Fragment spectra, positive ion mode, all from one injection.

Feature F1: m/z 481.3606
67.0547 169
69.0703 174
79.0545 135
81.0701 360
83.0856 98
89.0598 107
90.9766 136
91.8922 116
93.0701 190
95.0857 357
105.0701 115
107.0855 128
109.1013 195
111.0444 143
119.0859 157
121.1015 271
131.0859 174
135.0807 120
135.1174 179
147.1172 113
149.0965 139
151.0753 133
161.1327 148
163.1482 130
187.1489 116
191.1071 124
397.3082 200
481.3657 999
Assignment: Fragments with one fitting formula: 163.1482 C12H19+, 161.1327 C12H17+, 149.0965 C10H13O+, 147.1172 C11H15+, 135.1174 C10H15+, 135.0807 C9H11O+, 131.0859 C10H11+, 121.1015 C9H13+, 119.0859 C9H11+, 111.0444 C6H7O2+, 109.1013 C8H13+, 107.0855 C8H11+, 105.0701 C8H9+, 95.0857 C7H11+, 93.0701 C7H9+, 89.0598 C4H9O2+, 83.0856 C6H11+, 81.0701 C6H9+, 79.0545 C6H7+, 69.0703 C5H9+, 67.0547 C5H7+. Often a marker: 89.0598 (polyethylene glycol unit); isomers are possible. Elutes at 5.8 min.

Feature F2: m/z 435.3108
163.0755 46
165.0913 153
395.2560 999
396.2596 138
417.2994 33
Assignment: Ion formula probably C26H43O5+. This ion alone may not settle the call. Some main peaks are unassigned, so the spectrum may be mixed. Elutes at 6.1 min.

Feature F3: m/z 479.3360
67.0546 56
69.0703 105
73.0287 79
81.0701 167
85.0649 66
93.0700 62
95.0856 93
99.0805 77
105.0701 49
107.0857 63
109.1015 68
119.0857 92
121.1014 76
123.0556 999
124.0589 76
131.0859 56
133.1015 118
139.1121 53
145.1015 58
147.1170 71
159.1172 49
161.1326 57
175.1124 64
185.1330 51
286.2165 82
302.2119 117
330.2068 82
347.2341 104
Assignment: Ion formula probably C28H47O6+. This scan alone may not settle the call. Some main peaks are unassigned, so the spectrum may be mixed. Elutes at 4.3 min.

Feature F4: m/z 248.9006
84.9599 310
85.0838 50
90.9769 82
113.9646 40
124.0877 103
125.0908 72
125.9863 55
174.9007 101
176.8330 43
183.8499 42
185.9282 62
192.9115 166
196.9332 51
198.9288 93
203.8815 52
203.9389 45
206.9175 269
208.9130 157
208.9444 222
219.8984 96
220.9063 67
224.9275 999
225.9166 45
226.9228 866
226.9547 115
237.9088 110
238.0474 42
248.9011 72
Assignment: Likely inorganic or metal-containing ion. Elutes at 8.5 min.

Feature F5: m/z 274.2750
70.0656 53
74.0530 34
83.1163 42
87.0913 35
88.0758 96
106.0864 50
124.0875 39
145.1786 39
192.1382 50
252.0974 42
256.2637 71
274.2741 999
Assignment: C16H36NO2+; most likely C16H35NO2 as [M+H]+. No structure assigned. Elutes at 7.2 min.

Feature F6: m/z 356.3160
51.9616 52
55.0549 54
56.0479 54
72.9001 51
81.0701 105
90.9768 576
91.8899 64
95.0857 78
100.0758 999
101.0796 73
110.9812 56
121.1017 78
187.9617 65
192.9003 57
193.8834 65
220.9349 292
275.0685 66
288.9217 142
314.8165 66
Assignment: C21H42NO3+; most likely C21H41NO3 as [M+H]+. No structure assigned. Elutes at 6.3 min.
Annotated peaks: 121.1017 = C9H13+; 100.0758 = C5H10NO+; 95.0857 = C7H11+; 81.0701 = C6H9+; 55.0549 = C4H7+

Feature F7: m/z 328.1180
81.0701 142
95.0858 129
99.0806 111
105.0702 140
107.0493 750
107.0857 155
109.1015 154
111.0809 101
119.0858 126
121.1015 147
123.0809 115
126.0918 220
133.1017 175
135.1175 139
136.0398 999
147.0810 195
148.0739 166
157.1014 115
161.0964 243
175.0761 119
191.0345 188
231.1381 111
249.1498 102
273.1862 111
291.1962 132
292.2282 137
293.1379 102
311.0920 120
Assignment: Ion formula probably C18H18NO5+. Elutes at 3.7 min.
Annotated peaks: 311.0920 = C18H15O5+ (loss of NH3); 191.0345 = C10H7O4+; 175.0761 = C11H11O2+; 161.0964 = C11H13O+; 157.1014 = C12H13+; 147.0810 = C10H11O+; 136.0398 = C7H6NO2+; 133.1017 = C10H13+; 126.0918 = C7H12NO+; 123.0809 = C8H11O+; 121.1015 = C9H13+; 119.0858 = C9H11+; 111.0809 = C7H11O+; 109.1015 = C8H13+; 107.0857 = C8H11+; 107.0493 = C7H7O+; 105.0702 = C8H9+; 99.0806 = C6H11O+; 95.0858 = C7H11+; 81.0701 = C6H9+

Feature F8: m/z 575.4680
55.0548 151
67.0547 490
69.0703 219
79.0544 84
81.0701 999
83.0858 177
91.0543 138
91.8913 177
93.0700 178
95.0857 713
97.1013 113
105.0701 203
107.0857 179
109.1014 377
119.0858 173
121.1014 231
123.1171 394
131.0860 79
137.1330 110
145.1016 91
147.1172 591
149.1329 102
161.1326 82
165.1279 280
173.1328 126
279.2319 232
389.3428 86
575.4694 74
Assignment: Ion formula probably C36H63O5+. Class: Glycerolipids. Elutes at 7.0 min.
Annotated peaks: 575.4694 = precursor; 389.3428 = C26H45O2+; 279.2319 = C18H31O2+; 173.1328 = C13H17+; 165.1279 = C11H17O+; 161.1326 = C12H17+; 149.1329 = C11H17+; 147.1172 = C11H15+; 145.1016 = C11H13+; 137.1330 = C10H17+; 131.0860 = C10H11+; 123.1171 = C9H15+; 121.1014 = C9H13+; 119.0858 = C9H11+; 109.1014 = C8H13+; 107.0857 = C8H11+; 105.0701 = C8H9+; 97.1013 = C7H13+; 95.0857 = C7H11+; 93.0700 = C7H9+; 91.0543 = C7H7+; 83.0858 = C6H11+; 81.0701 = C6H9+; 79.0544 = C6H7+; 69.0703 = C5H9+; 67.0547 = C5H7+; 55.0548 = C4H7+

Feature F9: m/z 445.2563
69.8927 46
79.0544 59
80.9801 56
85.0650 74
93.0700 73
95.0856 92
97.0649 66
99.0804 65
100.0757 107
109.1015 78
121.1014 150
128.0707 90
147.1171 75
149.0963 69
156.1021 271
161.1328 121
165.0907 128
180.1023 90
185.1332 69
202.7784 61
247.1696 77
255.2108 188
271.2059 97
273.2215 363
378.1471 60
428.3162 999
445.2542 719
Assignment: Fragments with one fitting formula: 161.1328 C12H17+, 156.1021 C8H14NO2+, 149.0963 C10H13O+, 147.1171 C11H15+, 128.0707 C6H10NO2+, 121.1014 C9H13+, 109.1015 C8H13+, 100.0757 C5H10NO+, 99.0804 C6H11O+, 97.0649 C6H9O+, 95.0856 C7H11+, 93.0700 C7H9+, 85.0650 C5H9O+, 79.0544 C6H7+. Elutes at 3.6 min.

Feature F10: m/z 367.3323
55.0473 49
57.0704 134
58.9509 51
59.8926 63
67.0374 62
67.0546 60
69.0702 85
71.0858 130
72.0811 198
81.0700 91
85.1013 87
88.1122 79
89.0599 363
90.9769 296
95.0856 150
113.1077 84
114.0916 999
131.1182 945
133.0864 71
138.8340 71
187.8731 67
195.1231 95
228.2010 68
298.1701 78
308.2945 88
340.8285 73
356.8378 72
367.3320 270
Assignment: C22H43N2O2+; most likely C22H42N2O2 as [M+H]+. No structure assigned. Elutes at 5.7 min.
Annotated peaks: 367.3320 = precursor; 308.2945 = C20H38NO+ (loss of C2H5NO); 131.1182 = C6H15N2O+; 114.0916 = C6H12NO+; 113.1077 = C6H13N2+; 95.0856 = C7H11+; 88.1122 = C5H14N+; 85.1013 = C6H13+; 81.0700 = C6H9+; 72.0811 = C4H10N+; 71.0858 = C5H11+; 69.0702 = C5H9+; 67.0546 = C5H7+; 57.0704 = C4H9+

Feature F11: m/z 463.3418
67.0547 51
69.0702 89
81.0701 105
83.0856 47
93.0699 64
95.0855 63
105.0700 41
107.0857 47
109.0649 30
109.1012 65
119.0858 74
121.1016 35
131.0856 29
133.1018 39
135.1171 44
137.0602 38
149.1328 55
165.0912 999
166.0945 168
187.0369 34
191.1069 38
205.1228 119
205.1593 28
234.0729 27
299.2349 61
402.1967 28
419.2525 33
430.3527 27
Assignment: Ion formula probably C28H47O5+. Elutes at 6.2 min.
Annotated peaks: 205.1228 = C13H17O2+; 165.0912 = C10H13O2+; 149.1328 = C11H17+; 135.1171 = C10H15+; 119.0858 = C9H11+; 109.1012 = C8H13+; 107.0857 = C8H11+; 105.0700 = C8H9+; 95.0855 = C7H11+; 93.0699 = C7H9+; 83.0856 = C6H11+; 81.0701 = C6H9+; 69.0702 = C5H9+; 67.0547 = C5H7+

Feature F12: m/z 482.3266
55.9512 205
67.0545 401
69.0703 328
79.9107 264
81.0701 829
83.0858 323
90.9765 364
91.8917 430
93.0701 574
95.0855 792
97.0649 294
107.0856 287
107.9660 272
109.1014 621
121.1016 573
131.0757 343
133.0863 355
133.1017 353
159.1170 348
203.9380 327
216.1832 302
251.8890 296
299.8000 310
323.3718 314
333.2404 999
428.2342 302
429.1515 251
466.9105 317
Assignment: Fragments with one fitting formula: 159.1170 C12H15+, 133.1017 C10H13+, 133.0863 C6H13O3+, 121.1016 C9H13+, 109.1014 C8H13+, 107.0856 C8H11+, 97.0649 C6H9O+, 95.0855 C7H11+, 93.0701 C7H9+, 83.0858 C6H11+, 81.0701 C6H9+, 69.0703 C5H9+, 67.0545 C5H7+. Often a marker: 133.0863 (polyethylene glycol unit); isomers are possible. Elutes at 5.2 min.

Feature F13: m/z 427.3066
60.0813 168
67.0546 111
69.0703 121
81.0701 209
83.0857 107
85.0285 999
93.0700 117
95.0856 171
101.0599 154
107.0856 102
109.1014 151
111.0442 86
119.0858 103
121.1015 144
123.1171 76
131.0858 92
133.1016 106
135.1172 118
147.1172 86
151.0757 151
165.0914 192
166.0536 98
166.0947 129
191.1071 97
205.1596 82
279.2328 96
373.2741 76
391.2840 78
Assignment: Fragments with one fitting formula: 165.0914 C10H13O2+, 151.0757 C9H11O2+, 147.1172 C11H15+, 135.1172 C10H15+, 133.1016 C10H13+, 131.0858 C10H11+, 123.1171 C9H15+, 121.1015 C9H13+, 119.0858 C9H11+, 111.0442 C6H7O2+, 109.1014 C8H13+, 107.0856 C8H11+, 101.0599 C5H9O2+, 95.0856 C7H11+, 93.0700 C7H9+, 85.0285 C4H5O2+, 83.0857 C6H11+, 81.0701 C6H9+, 69.0703 C5H9+, 67.0546 C5H7+, 60.0813 C3H10N+. Often a marker: 85.0285 (the acylcarnitine marker); isomers are possible. Elutes at 5.5 min.

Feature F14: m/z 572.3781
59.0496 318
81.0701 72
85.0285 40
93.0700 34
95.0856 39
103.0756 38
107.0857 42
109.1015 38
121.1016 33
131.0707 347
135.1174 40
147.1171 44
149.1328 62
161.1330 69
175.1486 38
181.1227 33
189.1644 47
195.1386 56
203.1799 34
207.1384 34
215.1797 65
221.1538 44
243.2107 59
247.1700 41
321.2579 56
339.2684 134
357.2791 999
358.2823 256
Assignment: Ion formula C30H54NO9+; adduct and structure open. Some main peaks are unassigned, so the spectrum may be mixed. Elutes at 4.2 min.

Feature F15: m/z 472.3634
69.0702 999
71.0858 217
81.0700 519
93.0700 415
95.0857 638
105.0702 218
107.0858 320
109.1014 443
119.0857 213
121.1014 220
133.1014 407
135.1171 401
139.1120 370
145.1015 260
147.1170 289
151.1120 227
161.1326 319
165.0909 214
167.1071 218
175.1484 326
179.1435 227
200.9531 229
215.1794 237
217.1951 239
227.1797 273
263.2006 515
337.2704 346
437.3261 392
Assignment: Ranked ion formulas (unconfirmed): C26H50NO6+ 0.64. If C26H50NO6+: main product ions: 437.3261 C26H45O5+, 227.1797 C17H23+, 217.1951 C16H25+, 215.1794 C16H23+, 179.1435 C12H19O+, 175.1484 C13H19+, 167.1071 C10H15O2+, 165.0909 C10H13O2+, 161.1326 C12H17+, 151.1120 C10H15O+, 147.1170 C11H15+, 145.1015 C11H13+, 139.1120 C9H15O+, 135.1171 C10H15+, 133.1014 C10H13+, 121.1014 C9H13+, 119.0857 C9H11+, 109.1014 C8H13+, 107.0858 C8H11+, 105.0702 C8H9+, 95.0857 C7H11+, 93.0700 C7H9+, 81.0700 C6H9+, 71.0858 C5H11+, 69.0702 C5H9+. Losses from the precursor: H2O + NH3 to 437.3261. Elutes at 5.2 min.

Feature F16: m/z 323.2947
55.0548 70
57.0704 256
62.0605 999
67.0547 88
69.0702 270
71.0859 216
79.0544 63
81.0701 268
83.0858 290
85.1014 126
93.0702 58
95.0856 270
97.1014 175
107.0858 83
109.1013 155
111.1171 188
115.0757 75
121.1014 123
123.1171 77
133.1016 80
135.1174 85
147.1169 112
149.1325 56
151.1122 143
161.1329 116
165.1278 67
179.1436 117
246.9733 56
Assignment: Ion formula C21H39O2+; adduct and structure open. Elutes at 6.0 min.
Annotated peaks: 179.1436 = C12H19O+; 165.1278 = C11H17O+; 161.1329 = C12H17+; 151.1122 = C10H15O+; 149.1325 = C11H17+; 147.1169 = C11H15+; 135.1174 = C10H15+; 133.1016 = C10H13+; 123.1171 = C9H15+; 121.1014 = C9H13+; 115.0757 = C6H11O2+; 111.1171 = C8H15+; 109.1013 = C8H13+; 107.0858 = C8H11+; 97.1014 = C7H13+; 95.0856 = C7H11+; 93.0702 = C7H9+; 85.1014 = C6H13+; 83.0858 = C6H11+; 81.0701 = C6H9+; 79.0544 = C6H7+; 71.0859 = C5H11+; 69.0702 = C5H9+; 67.0547 = C5H7+; 57.0704 = C4H9+; 55.0548 = C4H7+

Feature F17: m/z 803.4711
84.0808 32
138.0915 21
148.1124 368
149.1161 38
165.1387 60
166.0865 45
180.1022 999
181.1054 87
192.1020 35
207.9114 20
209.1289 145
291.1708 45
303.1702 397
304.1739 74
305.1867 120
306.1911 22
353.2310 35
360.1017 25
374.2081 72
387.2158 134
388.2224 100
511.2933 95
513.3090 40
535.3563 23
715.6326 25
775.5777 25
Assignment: Fragments with one fitting formula: 165.1387 C10H17N2+, 148.1124 C10H14N+. Elutes at 3.9 min.

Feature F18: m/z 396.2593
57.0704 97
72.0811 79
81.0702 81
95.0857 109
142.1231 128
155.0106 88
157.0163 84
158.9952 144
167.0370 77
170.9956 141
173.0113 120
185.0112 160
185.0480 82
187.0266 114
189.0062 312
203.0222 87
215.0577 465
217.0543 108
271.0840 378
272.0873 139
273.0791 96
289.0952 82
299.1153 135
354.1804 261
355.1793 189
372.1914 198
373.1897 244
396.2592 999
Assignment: Fragments with one fitting formula: 142.1231 C8H16NO+, 95.0857 C7H11+, 81.0702 C6H9+, 72.0811 C4H10N+, 57.0704 C4H9+. Elutes at 6.1 min.

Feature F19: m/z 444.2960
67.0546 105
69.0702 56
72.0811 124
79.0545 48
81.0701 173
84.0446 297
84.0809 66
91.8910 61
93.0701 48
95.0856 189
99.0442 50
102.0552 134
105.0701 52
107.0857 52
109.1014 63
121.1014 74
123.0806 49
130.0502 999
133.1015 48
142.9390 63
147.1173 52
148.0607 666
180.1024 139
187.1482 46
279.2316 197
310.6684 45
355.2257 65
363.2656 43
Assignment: [M+H]+ of C23H41NO7; a weak lead is 2-(17-carboxyheptadecanoylamino)pentanedioic acid, O=C(O)CCCCCCCCCCCCCCCCC(=O)NC(CCC(=O)O)C(=O)O or something close to it. Class: Carboxylic acids and derivatives. Elutes at 4.0 min.
Candidates for C23H41NO7 [M+H]+, with the chance of each: 2-(17-carboxyheptadecanoylamino)pentanedioic acid, O=C(O)CCCCCCCCCCCCCCCCC(=O)NC(CCC(=O)O)C(=O)O 0.17; O=C(O)CCC(NC(=O)CCCCCCCC1OC1CCCCCCCCO)C(=O)O (in silico) 0.05; CCCCCCC(O)CC1OC1CCCCCCCC(=O)NC(CCC(=O)O)C(=O)O (in silico) 0.04; other 0.74
Annotated peaks: 279.2316 = C18H31O2+; 187.1482 = C14H19+; 180.1024 = C10H14NO2+; 148.0607 = C5H10NO4+; 147.1173 = C11H15+; 133.1015 = C10H13+; 130.0502 = C5H8NO3+; 123.0806 = C8H11O+; 121.1014 = C9H13+; 109.1014 = C8H13+; 107.0857 = C8H11+; 105.0701 = C8H9+; 102.0552 = C4H8NO2+; 99.0442 = C5H7O2+; 95.0856 = C7H11+; 93.0701 = C7H9+; 84.0809 = C5H10N+; 84.0446 = C4H6NO+; 81.0701 = C6H9+; 79.0545 = C6H7+; 72.0811 = C4H10N+; 69.0702 = C5H9+; 67.0546 = C5H7+

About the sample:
Sample origin: Homo sapiens
Instrument: Q Exactive
Preparation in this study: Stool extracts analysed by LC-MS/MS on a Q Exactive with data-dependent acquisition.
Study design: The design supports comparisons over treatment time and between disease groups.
This injection: material: feces; clinical group: Crohn's disease; time: week 2
Data set: Untargeted Metabolomics Samples UCSD
Keywords: untargeted metabolomics, LCMS
MassIVE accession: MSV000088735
